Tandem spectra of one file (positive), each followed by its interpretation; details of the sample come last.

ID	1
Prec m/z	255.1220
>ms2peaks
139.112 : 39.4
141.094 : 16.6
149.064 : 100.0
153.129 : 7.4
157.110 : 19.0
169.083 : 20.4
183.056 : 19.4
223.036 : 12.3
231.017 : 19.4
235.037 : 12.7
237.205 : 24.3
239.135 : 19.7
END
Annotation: Best ion formula, uncertain: C13H19O5+. A better scan would help confirm this. Much of the strong signal is not assigned to this ion. Retention time: 3.5 min.

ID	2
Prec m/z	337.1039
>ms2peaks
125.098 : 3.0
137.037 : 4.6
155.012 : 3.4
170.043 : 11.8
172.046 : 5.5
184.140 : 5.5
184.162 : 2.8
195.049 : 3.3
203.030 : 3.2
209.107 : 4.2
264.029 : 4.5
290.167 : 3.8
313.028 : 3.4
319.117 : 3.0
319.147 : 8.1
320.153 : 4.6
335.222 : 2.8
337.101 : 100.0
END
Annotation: Best ion formula, uncertain: C18H18NaO5+. Another ion of the same compound would help confirm this. Retention time: 3.6 min.

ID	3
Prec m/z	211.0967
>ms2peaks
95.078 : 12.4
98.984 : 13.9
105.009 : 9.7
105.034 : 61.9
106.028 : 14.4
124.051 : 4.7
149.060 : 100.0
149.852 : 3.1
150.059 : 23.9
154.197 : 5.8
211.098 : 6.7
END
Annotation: Likely 2-(2-Hydroxyethoxy)ethyl benzoate, O=C(OCCOCCO)c1ccccc1 (C11H14O4, [M+H]+). Likely class: Benzene and substituted derivatives. A better scan would help confirm this. Confidence 0.77. Retention time: 3.7 min.
Peak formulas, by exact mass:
- 105.034 C7H5O+ benzoyl
- 149.060 C9H9O2+ (*CCOC(=O)c1ccccc1)
- 211.098 C11H15O4+ precursor
Structure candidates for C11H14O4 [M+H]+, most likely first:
- 2-(2-Hydroxyethoxy)ethyl benzoate, O=C(OCCOCCO)c1ccccc1 0.77
- none of these 0.23

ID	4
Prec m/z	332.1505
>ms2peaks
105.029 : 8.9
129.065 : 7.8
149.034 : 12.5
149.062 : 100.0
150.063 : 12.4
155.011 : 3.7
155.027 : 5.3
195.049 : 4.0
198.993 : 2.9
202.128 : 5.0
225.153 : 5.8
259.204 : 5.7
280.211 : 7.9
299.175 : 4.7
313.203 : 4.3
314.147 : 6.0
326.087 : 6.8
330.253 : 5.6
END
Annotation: Composition C18H22NO5+; not identified further. A better scan would help confirm this. Much of the strong signal is not assigned to this ion. Retention time: 3.7 min.

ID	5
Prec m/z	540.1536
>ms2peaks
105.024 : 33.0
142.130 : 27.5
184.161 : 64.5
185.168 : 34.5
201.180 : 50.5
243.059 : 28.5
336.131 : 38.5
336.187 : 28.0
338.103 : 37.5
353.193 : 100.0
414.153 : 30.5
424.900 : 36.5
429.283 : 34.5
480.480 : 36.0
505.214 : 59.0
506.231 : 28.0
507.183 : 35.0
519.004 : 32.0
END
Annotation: Composition C23H27N5NaO7S+; not identified further. A better scan would help confirm this. Retention time: 3.7 min.

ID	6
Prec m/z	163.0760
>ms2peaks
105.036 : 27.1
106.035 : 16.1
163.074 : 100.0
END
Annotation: Composition C10H11O2+; not identified further. A better scan would help confirm this. Retention time: 3.8 min.

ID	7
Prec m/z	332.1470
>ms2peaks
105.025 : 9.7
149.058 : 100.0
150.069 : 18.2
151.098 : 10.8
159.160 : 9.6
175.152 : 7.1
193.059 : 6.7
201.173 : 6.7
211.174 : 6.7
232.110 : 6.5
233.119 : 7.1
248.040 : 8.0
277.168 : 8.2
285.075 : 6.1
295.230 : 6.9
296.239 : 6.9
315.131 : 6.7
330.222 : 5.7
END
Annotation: Composition C18H22NO5+; not identified further. A better scan would help confirm this. Confidence 0.96. Retention time: 3.8 min.
Peak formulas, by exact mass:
- 149.058 C9H9O2+
- 151.098 C6H15O4+
- 233.119 C14H17O3+ loss of C4H5NO2
Structure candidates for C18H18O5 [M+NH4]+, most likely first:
- Diethylene glycol dibenzoate, O=C(OCCOCCOC(=O)c1ccccc1)c1ccccc1 0.30
- none of these 0.70

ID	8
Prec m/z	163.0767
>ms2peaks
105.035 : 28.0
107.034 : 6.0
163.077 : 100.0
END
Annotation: Likely formula C10H10O2 ([M+H]+, ion C10H11O2+). Confidence 0.82. Retention time: 3.8 min.
Peak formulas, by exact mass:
- 105.035 C7H5O+ loss of C3H6O
- 163.077 C10H11O2+ precursor
Structure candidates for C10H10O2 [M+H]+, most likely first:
- Allyl benzoate, C=CCOC(=O)c1ccccc1 0.07
- Benzoylacetone, CC(=O)CC(=O)c1ccccc1 0.07
- 1-(7-methoxycyclohepta-1,3,4,6-tetraen-1-yl)ethanone, COC1=CC=C=CC=C1C(C)=O 0.07
- 1-hexa-1,3,5-triynoxybutan-2-ol, C#CC#CC#COCC(O)CC 0.04
- none of these 0.75

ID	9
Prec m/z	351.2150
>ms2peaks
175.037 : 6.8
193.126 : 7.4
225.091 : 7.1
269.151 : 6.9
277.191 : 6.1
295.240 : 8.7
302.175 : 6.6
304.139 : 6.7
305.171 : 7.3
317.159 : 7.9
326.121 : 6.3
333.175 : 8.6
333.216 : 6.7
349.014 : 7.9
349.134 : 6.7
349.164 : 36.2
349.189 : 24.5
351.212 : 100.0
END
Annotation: Best ion formula, uncertain: C18H32NaO5+. A better scan would help confirm this. Retention time: 3.8 min.

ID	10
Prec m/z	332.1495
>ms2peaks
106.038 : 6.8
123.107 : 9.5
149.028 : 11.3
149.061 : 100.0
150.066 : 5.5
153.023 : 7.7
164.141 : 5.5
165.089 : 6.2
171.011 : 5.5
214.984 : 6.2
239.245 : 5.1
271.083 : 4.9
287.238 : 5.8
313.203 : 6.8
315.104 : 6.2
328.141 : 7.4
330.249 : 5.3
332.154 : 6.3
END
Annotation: Composition C18H22NO5+; not identified further. A better scan would help confirm this. Confidence 0.96. Retention time: 3.8 min.
Peak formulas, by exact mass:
- 149.061 C9H9O2+
Structure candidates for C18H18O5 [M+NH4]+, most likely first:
- Diethylene glycol dibenzoate, O=C(OCCOCCOC(=O)c1ccccc1)c1ccccc1 0.30
- none of these 0.70

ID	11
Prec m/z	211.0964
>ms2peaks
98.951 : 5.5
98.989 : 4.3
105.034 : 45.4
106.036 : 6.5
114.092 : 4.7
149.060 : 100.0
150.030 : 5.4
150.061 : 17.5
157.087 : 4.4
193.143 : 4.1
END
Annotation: Likely 2-(2-Hydroxyethoxy)ethyl benzoate, O=C(OCCOCCO)c1ccccc1 (C11H14O4, [M+H]+). Likely class: Benzene and substituted derivatives. Confidence 0.75. Retention time: 3.8 min.
Peak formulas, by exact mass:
- 105.034 C7H5O+ benzoyl
- 149.060 C9H9O2+ (*CCOC(=O)c1ccccc1)
- 157.087 C8H13O3+ loss of C3H2O
Structure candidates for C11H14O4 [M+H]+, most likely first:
- 2-(2-Hydroxyethoxy)ethyl benzoate, O=C(OCCOCCO)c1ccccc1 0.75
- none of these 0.25

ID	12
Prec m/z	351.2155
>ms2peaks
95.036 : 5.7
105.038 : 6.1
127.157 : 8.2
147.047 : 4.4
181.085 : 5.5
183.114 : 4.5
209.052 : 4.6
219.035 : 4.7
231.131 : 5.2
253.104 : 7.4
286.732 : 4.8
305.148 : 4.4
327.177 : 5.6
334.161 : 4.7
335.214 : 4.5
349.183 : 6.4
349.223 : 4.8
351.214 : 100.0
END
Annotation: Best ion formula, uncertain: C18H32NaO5+. A better scan would help confirm this. Retention time: 3.8 min.

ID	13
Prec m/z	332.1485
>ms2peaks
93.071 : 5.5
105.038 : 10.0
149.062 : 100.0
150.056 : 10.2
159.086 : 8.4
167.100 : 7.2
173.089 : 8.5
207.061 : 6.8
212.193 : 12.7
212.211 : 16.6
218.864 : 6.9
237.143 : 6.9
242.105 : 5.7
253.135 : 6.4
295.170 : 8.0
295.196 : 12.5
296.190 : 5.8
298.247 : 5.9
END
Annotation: Best ion formula, uncertain: C18H22NO5+. A better scan would help confirm this. Much of the strong signal is not assigned to this ion. Retention time: 3.8 min.

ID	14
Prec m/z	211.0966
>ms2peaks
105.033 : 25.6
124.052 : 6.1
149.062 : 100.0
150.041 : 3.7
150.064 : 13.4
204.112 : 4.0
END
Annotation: Composition C11H15O4+; not identified further. A better scan would help confirm this. Much of the strong signal is not assigned to this ion. Retention time: 3.9 min.

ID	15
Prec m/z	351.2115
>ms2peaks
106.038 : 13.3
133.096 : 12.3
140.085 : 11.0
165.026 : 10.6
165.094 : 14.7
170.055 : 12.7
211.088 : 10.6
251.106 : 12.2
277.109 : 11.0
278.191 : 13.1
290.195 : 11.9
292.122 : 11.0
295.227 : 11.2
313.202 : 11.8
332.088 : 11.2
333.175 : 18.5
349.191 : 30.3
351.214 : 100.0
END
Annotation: Best ion formula, uncertain: C20H31O5+. A better scan would help confirm this. Retention time: 3.9 min.

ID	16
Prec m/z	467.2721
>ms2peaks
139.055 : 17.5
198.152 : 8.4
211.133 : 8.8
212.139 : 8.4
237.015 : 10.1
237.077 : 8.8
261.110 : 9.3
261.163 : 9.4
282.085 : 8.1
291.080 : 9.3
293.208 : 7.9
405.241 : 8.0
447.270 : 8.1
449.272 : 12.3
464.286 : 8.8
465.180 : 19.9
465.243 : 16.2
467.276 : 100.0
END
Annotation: Neutral losses: HF to 447.270. Retention time: 3.9 min.

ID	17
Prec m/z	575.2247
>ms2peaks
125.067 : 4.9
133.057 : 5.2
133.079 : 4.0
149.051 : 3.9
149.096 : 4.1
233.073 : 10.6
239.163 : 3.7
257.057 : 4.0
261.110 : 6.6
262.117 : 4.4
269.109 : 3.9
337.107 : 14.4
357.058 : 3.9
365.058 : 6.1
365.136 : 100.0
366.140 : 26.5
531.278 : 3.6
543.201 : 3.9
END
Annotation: Likely formula C31H36O9 ([M+Na]+, ion C31H36NaO9+). A better scan would help confirm this. Confidence 0.74. Retention time: 3.9 min.
Peak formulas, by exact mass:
- 149.096 C10H13O+

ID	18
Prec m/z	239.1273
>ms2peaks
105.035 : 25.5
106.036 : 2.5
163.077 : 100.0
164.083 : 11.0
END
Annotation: Likely formula C13H18O4 ([M+H]+, ion C13H19O4+). Likely class: Benzene and substituted derivatives. A better scan would help confirm this. Confidence 0.93. Retention time: 3.9 min.
Peak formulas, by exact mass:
- 163.077 C10H11O2+ loss of C3H8O2
Structure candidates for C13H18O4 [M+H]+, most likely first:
- 1-(2-hydroxypropoxy)propan-2-yl benzoate, CC(O)COCC(C)OC(=O)c1ccccc1 0.17
- 1-(1-hydroxypropan-2-yloxy)propan-2-yl benzoate, CC(CO)OCC(C)OC(=O)c1ccccc1 0.08
- 2-(2-hydroxypropoxy)propyl benzoate, CC(O)COC(C)COC(=O)c1ccccc1 0.08
- 3-(3-hydroxypropoxy)propyl benzoate, O=C(OCCCOCCCO)c1ccccc1 0.05
- 2-(1-hydroxypropan-2-yloxy)propyl benzoate, CC(CO)OC(C)COC(=O)c1ccccc1 0.04
- none of these 0.58

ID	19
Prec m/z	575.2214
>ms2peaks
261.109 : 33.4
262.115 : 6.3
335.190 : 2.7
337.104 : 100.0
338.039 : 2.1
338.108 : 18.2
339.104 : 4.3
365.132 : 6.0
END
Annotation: Best ion formula, uncertain: C31H36NaO9+. Confidence 0.60. Retention time: 4.0 min.
Peak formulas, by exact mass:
- 261.109 C13H18NaO4+

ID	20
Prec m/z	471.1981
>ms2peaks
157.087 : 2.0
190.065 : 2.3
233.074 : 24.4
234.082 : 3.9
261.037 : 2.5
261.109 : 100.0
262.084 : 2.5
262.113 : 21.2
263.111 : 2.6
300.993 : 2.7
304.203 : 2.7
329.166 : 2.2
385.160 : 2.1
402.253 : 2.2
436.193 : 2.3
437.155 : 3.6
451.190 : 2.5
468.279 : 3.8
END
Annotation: Likely formula C24H32O8 ([M+Na]+, ion C24H32NaO8+). Confidence 0.79. Retention time: 4.0 min.
Peak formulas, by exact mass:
- 261.109 C13H18NaO4+

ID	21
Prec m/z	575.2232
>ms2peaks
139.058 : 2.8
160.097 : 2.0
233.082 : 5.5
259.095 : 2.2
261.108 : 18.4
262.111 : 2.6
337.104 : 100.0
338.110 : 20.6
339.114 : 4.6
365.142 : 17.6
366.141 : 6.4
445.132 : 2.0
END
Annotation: Best ion formula, uncertain: C31H36NaO9+. Confidence 0.60. Retention time: 4.0 min.
Peak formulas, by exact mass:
- 233.082 C13H13O4+
- 261.108 C13H18NaO4+
- 365.142 C22H21O5+

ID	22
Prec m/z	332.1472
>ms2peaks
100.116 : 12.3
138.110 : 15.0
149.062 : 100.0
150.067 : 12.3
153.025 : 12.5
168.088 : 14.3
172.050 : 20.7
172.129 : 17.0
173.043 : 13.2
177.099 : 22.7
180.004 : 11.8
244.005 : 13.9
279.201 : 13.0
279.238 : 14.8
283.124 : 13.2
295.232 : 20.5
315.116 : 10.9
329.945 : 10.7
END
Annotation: Composition C18H22NO5+; not identified further. A better scan would help confirm this. Much of the strong signal is not assigned to this ion. Retention time: 4.1 min.

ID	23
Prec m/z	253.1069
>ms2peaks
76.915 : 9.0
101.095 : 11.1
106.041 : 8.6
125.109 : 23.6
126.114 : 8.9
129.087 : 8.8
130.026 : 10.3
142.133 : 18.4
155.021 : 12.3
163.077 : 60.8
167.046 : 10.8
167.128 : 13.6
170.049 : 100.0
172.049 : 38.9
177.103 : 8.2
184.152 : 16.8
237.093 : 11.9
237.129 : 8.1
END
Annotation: Composition C13H17O5+; not identified further. A better scan would help confirm this. Much of the strong signal is not assigned to this ion. Retention time: 4.2 min.

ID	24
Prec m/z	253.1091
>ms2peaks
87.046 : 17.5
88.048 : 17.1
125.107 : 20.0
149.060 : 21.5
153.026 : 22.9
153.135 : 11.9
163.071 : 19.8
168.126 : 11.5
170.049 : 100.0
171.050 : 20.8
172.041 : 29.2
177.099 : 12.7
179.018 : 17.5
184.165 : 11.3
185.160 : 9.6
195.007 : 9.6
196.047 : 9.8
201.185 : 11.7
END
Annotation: Best ion formula, uncertain: C13H17O5+. A better scan would help confirm this. Much of the strong signal is not assigned to this ion. Retention time: 4.2 min.

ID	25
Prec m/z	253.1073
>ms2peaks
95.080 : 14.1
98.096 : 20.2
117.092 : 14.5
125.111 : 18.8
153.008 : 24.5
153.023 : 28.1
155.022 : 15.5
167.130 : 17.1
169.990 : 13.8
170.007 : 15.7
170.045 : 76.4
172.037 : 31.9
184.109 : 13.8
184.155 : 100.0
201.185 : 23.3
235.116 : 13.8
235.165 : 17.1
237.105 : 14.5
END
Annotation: Best ion formula, uncertain: C13H17O5+. A better scan would help confirm this. Much of the strong signal is not assigned to this ion. Retention time: 4.3 min.

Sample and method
Sample origin: Homo sapiens
Mass spectrometer: maXis
Material: skin swab
Extract: 80% methanol
Clinical group: deceased
Method: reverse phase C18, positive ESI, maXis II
Treatment: decomposition of donor body outdoors
Project: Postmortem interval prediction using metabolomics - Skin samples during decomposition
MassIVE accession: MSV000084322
